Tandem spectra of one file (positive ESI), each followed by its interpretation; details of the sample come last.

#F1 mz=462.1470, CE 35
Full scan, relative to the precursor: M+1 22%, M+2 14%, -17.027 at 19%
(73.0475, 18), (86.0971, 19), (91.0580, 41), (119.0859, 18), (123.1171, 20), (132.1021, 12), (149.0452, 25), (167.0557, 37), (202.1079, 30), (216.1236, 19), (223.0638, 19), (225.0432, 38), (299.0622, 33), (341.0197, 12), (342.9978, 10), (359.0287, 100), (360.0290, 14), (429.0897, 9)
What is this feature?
Reads as siloxane background ion. Confidence 0.95. tR 3.8 min.

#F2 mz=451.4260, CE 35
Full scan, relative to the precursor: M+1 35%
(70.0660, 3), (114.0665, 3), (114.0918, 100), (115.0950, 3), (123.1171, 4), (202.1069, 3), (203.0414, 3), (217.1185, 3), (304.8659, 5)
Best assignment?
Ion formula probably C28H55N2O2+. This ion alone may not settle the call. Confidence 0.85. tR 3.8 min.
Annotated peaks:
  114.0918 = C6H12NO+
  123.1171 = C9H15+

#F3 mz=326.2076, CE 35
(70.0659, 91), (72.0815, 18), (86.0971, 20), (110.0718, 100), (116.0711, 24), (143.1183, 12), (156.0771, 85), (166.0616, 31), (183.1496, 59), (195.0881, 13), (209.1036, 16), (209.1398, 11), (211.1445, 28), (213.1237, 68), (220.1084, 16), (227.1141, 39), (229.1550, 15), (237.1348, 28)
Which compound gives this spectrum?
Ion C16H28N3O4+, likely [M+H]+ of C16H27N3O4; structure open. Confidence 0.72. The spectrum may be mixed. tR 4.0 min.
Possible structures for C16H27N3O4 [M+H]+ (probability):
  0.30 Ile-Pro-Pro, CCC(C)C(N)C(=O)N1CCCC1C(=O)N1CCCC1C(=O)O
  0.29 Leu-Pro-Pro, CC(C)CC(N)C(=O)N1CCCC1C(=O)N1CCCC1C(=O)O
  0.05 Pro-Ile-Pro, CCC(C)C(NC(=O)C1CCCN1)C(=O)N1CCCC1C(=O)O
  0.05 Pro-Leu-Pro, CC(C)CC(NC(=O)C1CCCN1)C(=O)N1CCCC1C(=O)O
  0.31 something else
Annotated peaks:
  70.0659 = C4H8N+
  72.0815 = C4H10N+
  86.0971 = C5H12N+
  110.0718 = C5H8N3+
  116.0711 = C5H10NO2+
  143.1183 = C7H15N2O+
  156.0771 = C6H10N3O2+
  166.0616 = C7H8N3O2+
  183.1496 = C10H19N2O+
  211.1445 = C11H19N2O2+
  213.1237 = C10H17N2O3+
  229.1550 = C11H21N2O3+ loss of C5H7NO

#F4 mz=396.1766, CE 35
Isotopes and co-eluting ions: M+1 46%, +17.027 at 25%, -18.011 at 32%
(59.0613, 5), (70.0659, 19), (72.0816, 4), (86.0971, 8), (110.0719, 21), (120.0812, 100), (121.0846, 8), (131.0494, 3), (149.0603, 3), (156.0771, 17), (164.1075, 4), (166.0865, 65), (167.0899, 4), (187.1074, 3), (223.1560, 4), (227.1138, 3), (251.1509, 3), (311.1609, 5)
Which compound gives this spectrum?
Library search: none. No formula scored well. Small ions: 156.0771 C6H10N3O2+, 120.0812 C8H10N+, 110.0719 C5H8N3+, 86.0971 C5H12N+, 70.0659 C4H8N+. tR 4.1 min.

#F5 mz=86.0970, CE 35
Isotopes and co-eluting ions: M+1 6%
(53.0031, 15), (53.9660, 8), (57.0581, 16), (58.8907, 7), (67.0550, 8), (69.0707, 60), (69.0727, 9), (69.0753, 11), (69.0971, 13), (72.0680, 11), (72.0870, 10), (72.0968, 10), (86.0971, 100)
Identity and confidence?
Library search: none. No formula scored well. Mass differences fit NH3 to 69.0707. Small ions: 69.0707 C5H9+. tR 4.3 min.

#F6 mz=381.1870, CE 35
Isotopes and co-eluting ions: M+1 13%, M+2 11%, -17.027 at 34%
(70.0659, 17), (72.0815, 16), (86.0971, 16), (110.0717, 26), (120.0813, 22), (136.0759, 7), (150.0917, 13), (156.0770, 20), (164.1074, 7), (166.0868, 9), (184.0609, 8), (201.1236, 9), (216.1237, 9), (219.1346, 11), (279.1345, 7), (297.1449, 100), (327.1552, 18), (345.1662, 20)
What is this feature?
Ion formula probably C15H29N2O9+. The call may need more than this one scan. Confidence 0.56. tR 4.1 min.
Annotated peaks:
  70.0659 = C4H8N+
  72.0815 = C4H10N+
  86.0971 = C5H12N+
  120.0813 = C8H10N+
  136.0759 = C8H10NO+
  150.0917 = C9H12NO+
  164.1074 = C10H14NO+
  166.0868 = C9H12NO2+
  184.0609 = C8H10NO4+
  201.1236 = C9H17N2O3+
  216.1237 = C10H18NO4+
  219.1346 = C9H19N2O4+
  279.1345 = C14H19N2O4+
  297.1449 = C14H21N2O5+ loss of CH8O4
  345.1662 = C15H25N2O7+ loss of 2 H2O

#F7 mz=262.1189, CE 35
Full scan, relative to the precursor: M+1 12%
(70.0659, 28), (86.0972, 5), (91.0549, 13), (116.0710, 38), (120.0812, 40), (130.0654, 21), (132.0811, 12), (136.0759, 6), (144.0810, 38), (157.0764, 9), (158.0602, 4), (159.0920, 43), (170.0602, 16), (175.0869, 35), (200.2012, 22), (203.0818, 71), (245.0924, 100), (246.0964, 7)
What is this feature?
[M+H]+ of C13H15N3O3; a weak lead is Trp-gly, NC(Cc1c[nH]c2ccccc12)C(=O)NCC(=O)O or something close to it. Confidence 0.50. tR 4.0 min.
Possible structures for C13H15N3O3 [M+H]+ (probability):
  0.12 Trp-gly, NC(Cc1c[nH]c2ccccc12)C(=O)NCC(=O)O
  0.88 something else
Annotated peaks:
  70.0659 = C4H8N+
  86.0972 = C5H12N+
  91.0549 = C7H7+
  116.0710 = C5H10NO2+
  120.0812 = C8H10N+
  130.0654 = C9H8N+
  132.0811 = C9H10N+
  136.0759 = C8H10NO+
  144.0810 = C10H10N+
  157.0764 = C10H9N2+
  158.0602 = C10H8NO+
  159.0920 = C10H11N2+
  170.0602 = C11H8NO+ loss of C2H8N2O2
  175.0869 = C10H11N2O+ loss of C3H5NO2
  203.0818 = C11H11N2O2+ loss of C2H5NO
  245.0924 = C13H13N2O3+ loss of NH3

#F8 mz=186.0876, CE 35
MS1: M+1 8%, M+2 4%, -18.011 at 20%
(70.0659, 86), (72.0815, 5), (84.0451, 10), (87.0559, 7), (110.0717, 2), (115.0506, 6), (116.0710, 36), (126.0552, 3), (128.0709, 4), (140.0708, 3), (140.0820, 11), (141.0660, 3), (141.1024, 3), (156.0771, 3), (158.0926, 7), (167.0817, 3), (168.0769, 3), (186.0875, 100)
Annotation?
Ion formula probably C7H12N3O3+. The call may need more than this one scan. Confidence 0.84. tR 4.2 min.
Annotated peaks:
  70.0659 = C4H8N+
  72.0815 = C4H10N+
  84.0451 = C4H6NO+
  87.0559 = C3H7N2O+ loss of C4H5NO2
  115.0506 = C4H7N2O2+ loss of C3H5NO
  116.0710 = C5H10NO2+ loss of C2H2N2O
  128.0709 = C6H10NO2+ loss of CH2N2O
  140.0820 = C6H10N3O+ loss of CH2O2
  158.0926 = C6H12N3O2+ loss of CO
  186.0875 = precursor

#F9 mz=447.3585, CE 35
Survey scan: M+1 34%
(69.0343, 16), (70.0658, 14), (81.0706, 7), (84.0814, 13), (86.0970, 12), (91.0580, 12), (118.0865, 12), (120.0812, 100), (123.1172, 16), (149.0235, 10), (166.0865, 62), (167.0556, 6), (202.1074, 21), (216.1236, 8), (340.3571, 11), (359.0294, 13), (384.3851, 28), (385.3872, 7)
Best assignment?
Probably FA 18:1 amide of phenylalanine, C27H43NO3, as [M+NH4]+. Confidence 0.81. tR 3.4 min.
Annotated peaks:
  69.0343 = C4H5O+
  70.0658 = C4H8N+
  81.0706 = C6H9+
  84.0814 = C5H10N+
  86.0970 = C5H12N+
  118.0865 = C5H12NO2+
  120.0812 = C8H10N+
  123.1172 = C9H15+
  149.0235 = C8H5O3+
  166.0865 = C9H12NO2+

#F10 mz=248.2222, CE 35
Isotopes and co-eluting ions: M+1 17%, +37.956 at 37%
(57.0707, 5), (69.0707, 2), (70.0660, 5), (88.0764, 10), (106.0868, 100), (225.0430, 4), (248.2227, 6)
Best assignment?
Ion C13H30NO3+, likely [M+H]+ of C13H29NO3; structure open. Likely class: Organonitrogen compounds. Confidence 0.82. tR 3.5 min.
Annotated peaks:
  57.0707 = C4H9+
  70.0660 = C4H8N+
  88.0764 = C4H10NO+
  106.0868 = C4H12NO2+
  248.2227 = precursor

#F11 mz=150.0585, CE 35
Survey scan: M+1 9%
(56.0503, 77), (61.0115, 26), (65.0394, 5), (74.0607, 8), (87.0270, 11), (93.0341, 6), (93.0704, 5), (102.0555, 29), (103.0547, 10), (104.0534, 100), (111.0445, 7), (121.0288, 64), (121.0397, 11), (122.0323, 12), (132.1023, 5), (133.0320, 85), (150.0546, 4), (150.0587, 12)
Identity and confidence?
[M+H]+ of C5H11NO2S; best candidate, uncertain: Methionine, CSCCC(N)C(=O)O. Likely class: Carboxylic acids and derivatives. Confidence 0.65. tR 3.4 min.
Possible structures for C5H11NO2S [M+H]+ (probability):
  0.65 Methionine, CSCCC(N)C(=O)O
  0.35 something else
Annotated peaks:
  56.0503 = C3H6N+ loss of C2H6O2S
  61.0115 = C2H5S+ loss of C3H7NO2
  65.0394 = C5H5+ loss of H7NO2S
  74.0607 = C3H8NO+ loss of C2H4OS
  87.0270 = C4H7S+ loss of CH5NO2
  102.0555 = C4H8NO2+ loss of CH4S
  104.0534 = C4H10NS+ loss of CH2O2
  133.0320 = C5H9O2S+ loss of NH3
  150.0587 = precursor

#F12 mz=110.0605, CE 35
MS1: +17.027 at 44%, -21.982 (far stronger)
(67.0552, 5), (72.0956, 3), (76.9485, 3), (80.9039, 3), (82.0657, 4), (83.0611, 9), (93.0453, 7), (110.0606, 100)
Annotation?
Ion formula probably C6H8NO+. Possibly formed in the source. tR 3.5 min.

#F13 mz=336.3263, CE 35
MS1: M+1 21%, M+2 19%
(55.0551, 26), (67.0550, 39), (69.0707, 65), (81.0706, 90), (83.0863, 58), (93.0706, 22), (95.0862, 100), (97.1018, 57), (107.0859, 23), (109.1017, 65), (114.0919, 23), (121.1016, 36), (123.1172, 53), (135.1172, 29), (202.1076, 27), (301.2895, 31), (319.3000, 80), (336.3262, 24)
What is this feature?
Tentatively the lipid FA 22:2 amide (C22H41NO, [M+H]+). Confidence 0.91. tR 3.6 min.
Annotated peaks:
  55.0551 = C4H7+
  67.0550 = C5H7+
  69.0707 = C5H9+
  81.0706 = C6H9+
  83.0863 = C6H11+
  93.0706 = C7H9+
  95.0862 = C7H11+
  97.1018 = C7H13+
  107.0859 = C8H11+
  109.1017 = C8H13+
  114.0919 = C6H12NO+
  121.1016 = C9H13+
  123.1172 = C9H15+
  135.1172 = C10H15+
  301.2895 = C22H37+ loss of H2O + NH3
  319.3000 = C22H39O+ loss of NH3
  336.3262 = precursor

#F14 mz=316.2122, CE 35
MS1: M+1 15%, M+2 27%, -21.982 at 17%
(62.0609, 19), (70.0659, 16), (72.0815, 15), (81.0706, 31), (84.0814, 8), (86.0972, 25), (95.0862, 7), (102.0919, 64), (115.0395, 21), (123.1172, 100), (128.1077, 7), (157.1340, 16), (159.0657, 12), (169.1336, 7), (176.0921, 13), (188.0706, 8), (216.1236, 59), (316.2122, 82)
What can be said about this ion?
[M+H]+ of C16H29NO5; best candidate, uncertain: COC(=O)CCC(=O)OCCN1C(C)(C)CC(O)CC1(C)C. Confidence 0.66. tR 3.9 min.
Possible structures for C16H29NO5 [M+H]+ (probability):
  0.66 COC(=O)CCC(=O)OCCN1C(C)(C)CC(O)CC1(C)C
  0.34 something else
Annotated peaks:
  62.0609 = C2H8NO+
  70.0659 = C4H8N+
  72.0815 = C4H10N+
  81.0706 = C6H9+
  84.0814 = C5H10N+
  86.0972 = C5H12N+
  95.0862 = C7H11+
  102.0919 = C5H12NO+
  115.0395 = C5H7O3+
  123.1172 = C9H15+
  128.1077 = C7H14NO+
  159.0657 = C7H11O4+
  176.0921 = C7H14NO4+
  216.1236 = C10H18NO4+
  316.2122 = precursor

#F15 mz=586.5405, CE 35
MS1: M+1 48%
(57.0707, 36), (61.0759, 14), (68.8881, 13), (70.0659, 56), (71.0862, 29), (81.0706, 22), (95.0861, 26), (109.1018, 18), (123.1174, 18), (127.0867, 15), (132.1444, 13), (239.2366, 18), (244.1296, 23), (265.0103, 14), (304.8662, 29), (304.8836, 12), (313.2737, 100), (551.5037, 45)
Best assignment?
Ion formula C35H72NO5+; adduct and structure open. tR 3.6 min.

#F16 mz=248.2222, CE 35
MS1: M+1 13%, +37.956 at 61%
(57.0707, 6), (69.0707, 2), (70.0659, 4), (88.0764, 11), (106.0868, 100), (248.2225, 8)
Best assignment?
Ion C13H30NO3+, likely [M+H]+ of C13H29NO3; structure open. Likely class: Organonitrogen compounds. Confidence 0.82. tR 4.0 min.
Annotated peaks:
  57.0707 = C4H9+
  88.0764 = C4H10NO+
  106.0868 = C4H12NO2+
  248.2225 = precursor

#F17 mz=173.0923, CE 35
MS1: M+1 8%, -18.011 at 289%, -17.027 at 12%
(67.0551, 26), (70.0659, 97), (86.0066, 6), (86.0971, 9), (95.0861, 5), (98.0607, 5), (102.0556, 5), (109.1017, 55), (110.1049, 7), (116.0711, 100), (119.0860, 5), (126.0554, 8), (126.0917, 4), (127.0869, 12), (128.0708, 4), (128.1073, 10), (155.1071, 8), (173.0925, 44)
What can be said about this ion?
[M+H]+ of C7H12N2O3; a weak lead is Glycyl-L-proline, NCC(=O)N1CCCC1C(=O)O or something close to it. Likely class: Carboxylic acids and derivatives. Confidence 0.52. tR 3.5 min.
Possible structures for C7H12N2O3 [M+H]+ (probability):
  0.32 Glycyl-L-proline, NCC(=O)N1CCCC1C(=O)O
  0.68 something else
Annotated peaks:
  67.0551 = C5H7+
  70.0659 = C4H8N+
  86.0971 = C5H12N+ loss of C2HNO3
  98.0607 = C5H8NO+ loss of C2H5NO2
  102.0556 = C4H8NO2+ loss of C3H5NO
  116.0711 = C5H10NO2+ loss of C2H3NO
  126.0554 = C6H8NO2+ loss of CH5NO
  127.0869 = C6H11N2O+ loss of CH2O2
  128.0708 = C6H10NO2+ loss of CH3NO
  173.0925 = precursor

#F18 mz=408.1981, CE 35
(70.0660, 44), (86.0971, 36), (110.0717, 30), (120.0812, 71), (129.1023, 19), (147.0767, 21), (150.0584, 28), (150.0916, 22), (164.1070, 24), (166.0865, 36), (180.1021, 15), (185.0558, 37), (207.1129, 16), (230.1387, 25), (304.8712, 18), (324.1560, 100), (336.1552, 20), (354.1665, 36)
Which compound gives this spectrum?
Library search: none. No formula scored well. Mass differences fit 3 H2O to 354.1665. Small ions: 150.0916 C9H12NO+, 147.0767 C5H11N2O3+, 129.1023 C6H13N2O+, 120.0812 C8H10N+, 110.0717 C5H8N3+, 86.0971 C5H12N+. tR 4.2 min.

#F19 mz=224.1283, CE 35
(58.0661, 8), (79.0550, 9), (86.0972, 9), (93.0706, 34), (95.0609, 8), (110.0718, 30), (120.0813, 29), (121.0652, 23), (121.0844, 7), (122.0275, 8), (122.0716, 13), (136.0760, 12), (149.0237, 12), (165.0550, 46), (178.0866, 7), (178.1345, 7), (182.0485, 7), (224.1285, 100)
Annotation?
Ion formula probably C12H18NO3+. Confidence 0.83. The spectrum may be mixed. tR 3.5 min.
Annotated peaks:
  58.0661 = C3H8N+
  79.0550 = C6H7+
  86.0972 = C5H12N+
  93.0706 = C7H9+
  120.0813 = C8H10N+
  121.0652 = C8H9O+
  136.0760 = C8H10NO+ loss of C4H8O2
  165.0550 = C9H9O3+ loss of C3H9N
  178.0866 = C10H12NO2+ loss of C2H6O
  224.1285 = precursor

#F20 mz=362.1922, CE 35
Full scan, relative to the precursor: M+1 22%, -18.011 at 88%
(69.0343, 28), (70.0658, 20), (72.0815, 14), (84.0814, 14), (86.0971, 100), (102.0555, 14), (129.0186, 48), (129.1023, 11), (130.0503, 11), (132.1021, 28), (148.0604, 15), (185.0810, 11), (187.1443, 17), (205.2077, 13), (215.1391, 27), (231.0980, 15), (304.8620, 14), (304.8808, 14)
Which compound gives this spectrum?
Ion C15H28N3O7+, likely [M+H]+ of C15H27N3O7; structure open. Confidence 0.75. tR 4.3 min.
Possible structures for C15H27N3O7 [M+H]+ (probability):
  0.12 Leu-Thr-Glu, CC(C)CC(N)C(=O)NC(C(=O)NC(CCC(=O)O)C(=O)O)C(C)O
  0.09 Ile-Glu-Thr, CCC(C)C(N)C(=O)NC(CCC(=O)O)C(=O)NC(C(=O)O)C(C)O
  0.09 Leu-Glu-Thr, CC(C)CC(N)C(=O)NC(CCC(=O)O)C(=O)NC(C(=O)O)C(C)O
  0.03 CC(C)CC(N)C(=O)NC(CCO)C(=O)NC(CCC(=O)O)C(=O)O (in silico)
  0.67 something else
Annotated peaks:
  69.0343 = C4H5O+
  70.0658 = C4H8N+
  72.0815 = C4H10N+
  84.0814 = C5H10N+
  86.0971 = C5H12N+
  102.0555 = C4H8NO2+
  129.0186 = C5H5O4+
  129.1023 = C6H13N2O+
  130.0503 = C5H8NO3+
  132.1021 = C6H14NO2+
  148.0604 = C5H10NO4+
  185.0810 = C9H13O4+
  187.1443 = C9H19N2O2+
  215.1391 = C10H19N2O3+
  231.0980 = C9H15N2O5+

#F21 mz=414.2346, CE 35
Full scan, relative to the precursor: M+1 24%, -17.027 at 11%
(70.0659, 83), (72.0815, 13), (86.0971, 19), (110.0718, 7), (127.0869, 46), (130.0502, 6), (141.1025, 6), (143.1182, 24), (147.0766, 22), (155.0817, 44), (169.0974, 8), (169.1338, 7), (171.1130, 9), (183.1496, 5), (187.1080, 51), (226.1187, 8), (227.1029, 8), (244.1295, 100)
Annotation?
[M+H]+ of C18H31N5O6; a weak lead is CC(N)C(=O)NC(C(=O)NCC(=O)N1CCCC1C(=O)NC(C)C(=O)O)C(C)C or something close to it. Likely class: Polypeptides. Confidence 0.51. tR 4.0 min.
Possible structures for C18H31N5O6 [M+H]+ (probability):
  0.39 CC(N)C(=O)NC(C(=O)NCC(=O)N1CCCC1C(=O)NC(C)C(=O)O)C(C)C
  0.03 CC(NC(=O)C1CCCN1C(=O)CNC(=O)C(C)NC(=O)C(N)C(C)C)C(=O)O (in silico)
  0.58 something else
Annotated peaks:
  70.0659 = C4H8N+
  72.0815 = C4H10N+
  86.0971 = C5H12N+
  110.0718 = C5H8N3+
  127.0869 = C6H11N2O+
  130.0502 = C5H8NO3+
  141.1025 = C7H13N2O+
  143.1182 = C7H15N2O+
  147.0766 = C5H11N2O3+
  155.0817 = C7H11N2O2+
  169.0974 = C8H13N2O2+
  169.1338 = C9H17N2O+
  171.1130 = C8H15N2O2+
  183.1496 = C10H19N2O+
  187.1080 = C8H15N2O3+
  226.1187 = C10H16N3O3+
  227.1029 = C10H15N2O4+
  244.1295 = C10H18N3O4+

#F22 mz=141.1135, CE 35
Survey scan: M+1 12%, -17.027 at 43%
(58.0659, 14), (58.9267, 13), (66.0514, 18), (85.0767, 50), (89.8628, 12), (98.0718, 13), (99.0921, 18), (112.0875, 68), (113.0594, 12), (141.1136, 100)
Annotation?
[M+H]+ of C6H12N4, probably Methenamine, C1N2CN3CN1CN(C2)C3. Likely class: Diazinanes. Confidence 0.85. tR 3.8 min.
Possible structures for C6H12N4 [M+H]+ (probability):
  0.85 Methenamine, C1N2CN3CN1CN(C2)C3
  0.15 something else
Annotated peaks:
  58.0659 = C3H8N+ loss of C3H5N3
  85.0767 = C4H9N2+ loss of C2H4N2
  98.0718 = C4H8N3+ loss of C2H5N
  99.0921 = C5H11N2+ loss of CH2N2
  112.0875 = C5H10N3+ loss of CH3N
  141.1136 = precursor

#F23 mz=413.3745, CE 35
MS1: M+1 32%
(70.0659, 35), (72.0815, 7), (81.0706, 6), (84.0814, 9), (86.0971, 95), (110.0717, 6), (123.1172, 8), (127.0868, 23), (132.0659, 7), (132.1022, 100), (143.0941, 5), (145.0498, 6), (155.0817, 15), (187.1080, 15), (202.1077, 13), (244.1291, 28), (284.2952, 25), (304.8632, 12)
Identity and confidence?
Ion formula probably C24H49N2O3+. Likely class: Carboxylic acids and derivatives. Confidence 0.68. tR 3.5 min.
Annotated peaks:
  70.0659 = C4H8N+
  72.0815 = C4H10N+
  81.0706 = C6H9+
  84.0814 = C5H10N+
  86.0971 = C5H12N+
  123.1172 = C9H15+
  127.0868 = C6H11N2O+
  132.0659 = C5H10NO3+
  132.1022 = C6H14NO2+
  155.0817 = C7H11N2O2+
  187.1080 = C8H15N2O3+
  284.2952 = C18H38NO+

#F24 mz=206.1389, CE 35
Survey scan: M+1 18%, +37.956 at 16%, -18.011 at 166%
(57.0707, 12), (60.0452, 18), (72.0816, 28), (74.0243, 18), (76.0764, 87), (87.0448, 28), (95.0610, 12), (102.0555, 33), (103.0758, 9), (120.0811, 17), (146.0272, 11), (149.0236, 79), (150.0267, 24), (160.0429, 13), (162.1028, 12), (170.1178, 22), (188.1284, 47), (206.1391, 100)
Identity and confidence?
[M+H]+ of C9H19NO4; a weak lead is Dexpanthenol, CC(C)(CO)C(O)C(=O)NCCCO or something close to it. Confidence 0.51. tR 3.5 min.
Possible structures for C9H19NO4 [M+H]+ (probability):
  0.38 Dexpanthenol, CC(C)(CO)C(O)C(=O)NCCCO
  0.10 2,4-dihydroxy-N-(3-hydroxypropyl)-2,3-dimethylbutanamide, CC(CO)C(C)(O)C(=O)NCCCO
  0.05 CC(O)CNC(=O)C(O)C(C)(C)CO (in silico)
  0.47 something else
Annotated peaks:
  57.0707 = C4H9+
  60.0452 = C2H6NO+
  72.0816 = C4H10N+
  74.0243 = C2H4NO2+
  76.0764 = C3H10NO+
  87.0448 = C4H7O2+
  102.0555 = C4H8NO2+
  103.0758 = C5H11O2+
  120.0811 = C8H10N+ loss of CH10O4
  170.1178 = C9H16NO2+ loss of 2 H2O
  188.1284 = C9H18NO3+ loss of H2O
  206.1391 = precursor

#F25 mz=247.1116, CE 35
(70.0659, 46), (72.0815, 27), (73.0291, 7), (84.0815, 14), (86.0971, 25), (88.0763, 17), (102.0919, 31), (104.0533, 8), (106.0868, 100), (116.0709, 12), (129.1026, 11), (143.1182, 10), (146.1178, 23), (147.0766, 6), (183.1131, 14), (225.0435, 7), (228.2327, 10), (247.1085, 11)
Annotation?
Ion formula probably C10H19N2O3S+. The call may need more than this one scan. Confidence 0.69. The spectrum may be mixed. tR 3.6 min.
Possible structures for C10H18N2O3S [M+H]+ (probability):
  0.36 Prolyl-Methionine, CSCCC(NC(=O)C1CCCN1)C(=O)O
  0.64 something else
Annotated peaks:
  70.0659 = C4H8N+
  72.0815 = C4H10N+
  73.0291 = C3H5O2+
  84.0815 = C5H10N+
  86.0971 = C5H12N+
  88.0763 = C4H10NO+
  102.0919 = C5H12NO+
  104.0533 = C4H10NS+
  106.0868 = C4H12NO2+
  116.0709 = C5H10NO2+
  129.1026 = C6H13N2O+
  143.1182 = C7H15N2O+
  146.1178 = C7H16NO2+
  147.0766 = C5H11N2O3+
  183.1131 = C9H15N2O2+ loss of CH4OS

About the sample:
Sample origin: Bacteroides fragilis
MS platform: Thermo Q-Exactive HF
Preparation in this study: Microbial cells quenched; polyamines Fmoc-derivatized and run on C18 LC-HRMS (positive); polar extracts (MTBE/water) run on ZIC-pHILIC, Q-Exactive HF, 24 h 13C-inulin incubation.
Sample metadata: treatment: 13C-labelled inulin tracer; strain: ATCC 25285; method: HILIC-HRMS; time: 24 h; material: microbial cells
Study: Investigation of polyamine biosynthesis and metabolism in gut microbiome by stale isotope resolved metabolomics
